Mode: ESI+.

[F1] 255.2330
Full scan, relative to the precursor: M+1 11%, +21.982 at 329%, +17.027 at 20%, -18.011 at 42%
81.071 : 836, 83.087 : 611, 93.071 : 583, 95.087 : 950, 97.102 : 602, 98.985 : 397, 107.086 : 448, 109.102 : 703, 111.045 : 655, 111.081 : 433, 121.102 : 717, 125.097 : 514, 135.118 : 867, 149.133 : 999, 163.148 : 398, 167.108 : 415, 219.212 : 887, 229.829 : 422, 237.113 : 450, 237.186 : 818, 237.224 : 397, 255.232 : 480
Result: The ion is C16H31O2+. tR 0.2 min. Energy setting: 25.
Peaks: 81.071 C6H9+; 83.087 C6H11+; 93.071 C7H9+; 95.087 C7H11+; 97.102 C7H13+; 107.086 C8H11+; 109.102 C8H13+; 111.081 C7H11O+; 121.102 C9H13+; 125.097 C8H13O+; 135.118 C10H15+; 219.212 C16H27+; 237.224 C16H29O+; 255.232 C16H31O2+ (precursor)

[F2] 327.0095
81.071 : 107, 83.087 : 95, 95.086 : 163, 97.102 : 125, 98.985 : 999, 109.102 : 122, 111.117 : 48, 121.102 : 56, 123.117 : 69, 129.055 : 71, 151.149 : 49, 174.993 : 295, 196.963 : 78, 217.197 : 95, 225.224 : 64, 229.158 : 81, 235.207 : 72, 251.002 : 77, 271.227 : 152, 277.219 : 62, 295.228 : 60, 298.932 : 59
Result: The ion is C9H19Cl3O4P+. The spectrum may be mixed. tR 0.2 min. Energy setting: 25.

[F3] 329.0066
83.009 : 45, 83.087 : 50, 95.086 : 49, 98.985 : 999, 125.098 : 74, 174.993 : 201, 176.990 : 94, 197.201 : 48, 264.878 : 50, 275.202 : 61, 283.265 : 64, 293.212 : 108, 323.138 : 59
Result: The ion is C9H19Cl3O4P+. What was isolated is the M+2 isotope of that ion. The spectrum may be mixed. tR 0.2 min. Energy setting: 25.

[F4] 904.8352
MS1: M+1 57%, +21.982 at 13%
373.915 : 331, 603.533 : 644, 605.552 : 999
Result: Ion formula probably C57H110NO6+. tR 0.3 min. Energy setting: 25.

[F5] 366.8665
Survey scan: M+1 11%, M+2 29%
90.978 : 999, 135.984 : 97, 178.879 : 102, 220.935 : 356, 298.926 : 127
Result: Likely inorganic or metal-containing ion. tR 0.4 min. Energy setting: 25.

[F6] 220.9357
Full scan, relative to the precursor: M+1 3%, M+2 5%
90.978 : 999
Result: Likely inorganic or metal-containing ion. tR 0.7 min. Energy setting: 25.

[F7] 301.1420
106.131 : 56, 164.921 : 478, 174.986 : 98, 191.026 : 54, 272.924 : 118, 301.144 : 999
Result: The ion is C16H22NaO4+. Another ion of the same compound would help confirm this. The spectrum may be mixed. tR 0.7 min. Energy setting: 25.

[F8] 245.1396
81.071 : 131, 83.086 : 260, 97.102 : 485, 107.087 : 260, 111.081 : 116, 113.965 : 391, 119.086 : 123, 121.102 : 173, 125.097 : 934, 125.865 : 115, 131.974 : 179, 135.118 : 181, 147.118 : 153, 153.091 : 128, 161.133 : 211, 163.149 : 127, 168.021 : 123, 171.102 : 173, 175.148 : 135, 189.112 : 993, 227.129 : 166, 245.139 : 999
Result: By mass alone: 135.118 C10H15+, 125.097 C8H13O+, 121.102 C9H13+, 111.081 C7H11O+, 107.087 C8H11+, 97.102 C7H13+, 83.086 C6H11+, 81.071 C6H9+. No confident formula. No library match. The spectrum may be mixed. tR 0.8 min. Energy setting: 25.

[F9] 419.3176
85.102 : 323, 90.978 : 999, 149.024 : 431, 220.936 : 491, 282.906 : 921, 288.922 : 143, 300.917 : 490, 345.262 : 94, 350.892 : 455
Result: The ion is C26H43O4+. Some main peaks are unassigned, so the spectrum may be mixed. The spectrum may be mixed. tR 0.8 min. Energy setting: 25.

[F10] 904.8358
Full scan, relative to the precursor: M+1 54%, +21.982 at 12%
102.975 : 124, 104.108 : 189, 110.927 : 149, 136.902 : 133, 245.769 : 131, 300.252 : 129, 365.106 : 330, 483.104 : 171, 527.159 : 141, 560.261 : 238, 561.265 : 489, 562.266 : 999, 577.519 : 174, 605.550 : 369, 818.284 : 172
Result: Ion formula probably C57H110NO6+. Some main peaks are unassigned, so the spectrum may be mixed. tR 0.9 min. Energy setting: 25.

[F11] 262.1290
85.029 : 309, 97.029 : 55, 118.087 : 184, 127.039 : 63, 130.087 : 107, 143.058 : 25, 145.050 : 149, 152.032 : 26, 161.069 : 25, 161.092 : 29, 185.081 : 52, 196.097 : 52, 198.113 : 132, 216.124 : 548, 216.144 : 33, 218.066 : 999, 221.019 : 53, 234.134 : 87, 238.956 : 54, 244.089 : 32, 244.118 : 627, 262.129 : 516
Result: Losses from the precursor: H2O to 244.118, CH2O2 to 216.124, CH2O2 + H2O to 198.113, C5H8O4 to 130.087. By mass alone: 118.087 C5H12NO2+, 85.029 C4H5O2+. No confident formula. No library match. tR 0.9 min. Energy setting: 25.

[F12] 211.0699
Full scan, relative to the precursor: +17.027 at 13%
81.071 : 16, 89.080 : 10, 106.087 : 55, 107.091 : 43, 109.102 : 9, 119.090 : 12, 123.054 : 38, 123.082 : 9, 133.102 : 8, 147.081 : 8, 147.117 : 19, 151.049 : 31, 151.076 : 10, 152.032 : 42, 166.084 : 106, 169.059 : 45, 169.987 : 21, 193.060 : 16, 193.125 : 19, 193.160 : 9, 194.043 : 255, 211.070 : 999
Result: [M+Na]+ of C7H12N2O4, probably Aceglutamide, CC(=O)NC(CCC(N)=O)C(=O)O. Class: Carboxylic acids and derivatives. tR 1.0 min. Energy setting: 25.
Peaks: 81.071 C6H9+; 106.087 C4H12NO2+; 123.054 C4H8N2NaO+; 151.049 C5H8N2NaO2+; 152.032 C5H7NNaO3+; 193.060 C7H10N2NaO3+; 194.043 C7H9NNaO4+; 211.070 C7H12N2NaO4+ (precursor)
Ranked candidates for C7H12N2O4 [M+Na]+: Aceglutamide, CC(=O)NC(CCC(N)=O)C(=O)O, p=0.90; none of these, p=0.10

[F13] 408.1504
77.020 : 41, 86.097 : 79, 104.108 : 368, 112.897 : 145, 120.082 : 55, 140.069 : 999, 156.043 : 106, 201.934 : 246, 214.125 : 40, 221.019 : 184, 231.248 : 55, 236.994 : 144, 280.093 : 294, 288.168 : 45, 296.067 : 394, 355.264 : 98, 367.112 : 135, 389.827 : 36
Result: By mass alone: 120.082 C8H10N+, 104.108 C5H14NO+, 86.097 C5H12N+. Possible markers: 104.108 (choline). No confident formula. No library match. tR 1.0 min. Energy setting: 25.

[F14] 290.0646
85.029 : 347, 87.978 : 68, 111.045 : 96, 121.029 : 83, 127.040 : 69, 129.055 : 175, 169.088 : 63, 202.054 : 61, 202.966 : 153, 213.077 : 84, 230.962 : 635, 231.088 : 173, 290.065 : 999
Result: By mass alone: 127.040 C6H7O3+, 111.045 C6H7O2+, 85.029 C4H5O2+. No confident formula. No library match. tR 1.0 min. Energy setting: 25.

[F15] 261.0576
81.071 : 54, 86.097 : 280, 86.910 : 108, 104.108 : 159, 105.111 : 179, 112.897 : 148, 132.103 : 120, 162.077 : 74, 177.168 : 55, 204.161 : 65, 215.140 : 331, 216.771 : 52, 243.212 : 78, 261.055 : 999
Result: No confident formula. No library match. The spectrum may be mixed. tR 1.0 min. Energy setting: 25.

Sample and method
Sample origin: Mus musculus
MS platform: Thermo Q Exactive Plus Orbitrap
Treatment: normal diet
Material: liver
Genotype: wild type
Time: 16 weeks
Method: positive mode, reversed phase C18
Sample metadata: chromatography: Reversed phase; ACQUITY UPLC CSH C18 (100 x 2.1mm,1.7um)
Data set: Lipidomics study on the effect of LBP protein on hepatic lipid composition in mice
